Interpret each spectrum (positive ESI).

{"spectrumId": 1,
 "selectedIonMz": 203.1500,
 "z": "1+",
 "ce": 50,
 "peaks": [[46.0653, 37.6, "C2H8N+"], [64.3078, 32.8], [70.0652, 100.0, "C4H8N+"], [105.7344, 37.7], [110.4826, 37.4], [116.0713, 37.4, "C5H10NO2+"]]}
Result: Ion formula C8H19N4O2+; adduct and structure open. RT = 655 s.
Candidates for C8H18N4O2 [M+H]+, with the chance of each: Arginine ethyl ester, CCOC(=O)C(N)CCCNC(=N)N, p=13%; Symmetric dimethylarginine, CN=C(NC)NCCCC(N)C(=O)O, p=10%; N,N-dimethylarginine, [H]N=C(NCCCC(N)C(=O)O)N(C)C, p=5%; other, p=72%

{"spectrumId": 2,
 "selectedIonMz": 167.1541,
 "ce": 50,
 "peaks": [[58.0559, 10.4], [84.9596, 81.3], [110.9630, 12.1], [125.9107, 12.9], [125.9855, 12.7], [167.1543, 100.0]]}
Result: Best ion formula, uncertain: C10H19N2+. Some main peaks are unassigned, so the spectrum may be mixed. The spectrum may be mixed. RT = 655 s

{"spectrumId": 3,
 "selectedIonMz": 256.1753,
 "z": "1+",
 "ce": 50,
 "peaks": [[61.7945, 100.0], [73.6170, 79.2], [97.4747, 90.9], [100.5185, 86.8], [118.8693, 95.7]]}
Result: Ion formula C10H26NO6+; adduct and structure open. This ion alone may not settle the call. Some main peaks are unassigned, so the spectrum may be mixed. RT = 655 s

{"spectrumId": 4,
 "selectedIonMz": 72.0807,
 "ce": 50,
 "peaks": [[41.2871, 4.7], [42.2771, 5.4], [44.0495, 13.6, "C2H6N+"], [49.0878, 5.2], [54.8453, 5.6], [55.0542, 34.5, "C4H7+"], [56.6593, 4.7], [72.0808, 100.0, "C4H10N+ (precursor)"]]}
Result: Ion C4H10N+, likely [M+H]+ of C4H9N; structure open. RT = 655 s.
Candidates, with the chance of each: Pyrrolidine, C1CCNC1 as [M+H]+, p=22%; 1-aminobutan-2-ol, CCC(O)CN as [M+H-H2O]+, p=3%; other, p=75%

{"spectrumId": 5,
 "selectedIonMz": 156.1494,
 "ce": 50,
 "peaks": [[45.3245, 26.0], [45.3730, 24.0], [113.1077, 100.0, "C6H13N2+"]]}
Result: Ion C8H18N3+, likely [M+H]+ of C8H17N3; structure open. A better scan would help confirm this. RT = 655 s

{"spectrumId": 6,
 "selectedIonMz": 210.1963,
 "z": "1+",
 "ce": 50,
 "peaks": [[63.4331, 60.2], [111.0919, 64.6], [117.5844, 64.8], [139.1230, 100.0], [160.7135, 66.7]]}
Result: Ion formula C12H24N3+; adduct and structure open. Some main peaks are unassigned, so the spectrum may be mixed. RT = 656 s

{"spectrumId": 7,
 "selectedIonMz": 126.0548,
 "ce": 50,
 "peaks": [[84.9603, 17.8], [108.0443, 100.0, "C6H6NO+"], [122.0885, 15.9], [126.0552, 42.7, "C6H8NO2+ (precursor)"]]}
Result: Ion C6H8NO2+, likely [M+H]+ of C6H7NO2; structure open. The spectrum may be mixed. RT = 656 s

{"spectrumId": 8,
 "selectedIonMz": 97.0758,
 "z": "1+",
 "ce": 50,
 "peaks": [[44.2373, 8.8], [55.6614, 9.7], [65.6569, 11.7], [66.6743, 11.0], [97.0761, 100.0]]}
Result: Ion formula C5H9N2+; adduct and structure open. A better scan would help confirm this. RT = 655 s

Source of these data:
Organism: Homo sapiens (uninfected)
Mass spectrometer: Thermo Orbitrap Exploris 240
Sample metadata: dose: 41 µM; time: 12 h; material: red blood cells; health: uninfected; chromatography: HILIC; Atlantis Premier BEH Z-HILIC (100 x 2.1mm, 1.7um)
Study: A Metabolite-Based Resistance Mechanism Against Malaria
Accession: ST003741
